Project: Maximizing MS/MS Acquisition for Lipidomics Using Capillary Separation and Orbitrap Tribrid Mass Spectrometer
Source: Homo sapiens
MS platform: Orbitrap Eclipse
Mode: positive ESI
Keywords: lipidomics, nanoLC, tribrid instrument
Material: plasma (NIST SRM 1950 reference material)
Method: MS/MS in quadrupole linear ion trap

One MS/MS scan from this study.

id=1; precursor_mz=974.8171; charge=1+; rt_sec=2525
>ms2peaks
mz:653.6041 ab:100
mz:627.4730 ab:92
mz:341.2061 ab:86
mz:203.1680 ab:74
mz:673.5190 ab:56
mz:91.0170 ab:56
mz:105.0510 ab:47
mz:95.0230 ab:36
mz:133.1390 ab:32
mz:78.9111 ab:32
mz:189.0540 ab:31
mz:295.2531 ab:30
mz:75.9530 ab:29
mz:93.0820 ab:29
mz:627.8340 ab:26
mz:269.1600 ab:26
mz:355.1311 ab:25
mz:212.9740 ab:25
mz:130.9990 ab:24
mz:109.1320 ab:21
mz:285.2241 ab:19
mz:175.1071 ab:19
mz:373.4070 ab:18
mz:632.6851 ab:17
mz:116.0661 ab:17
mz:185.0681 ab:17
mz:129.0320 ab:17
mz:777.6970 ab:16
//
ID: C63H108NO6+; most likely C63H104O6 as [M+NH4]+. No structure assigned. Some main peaks are unassigned, so the spectrum may be mixed.
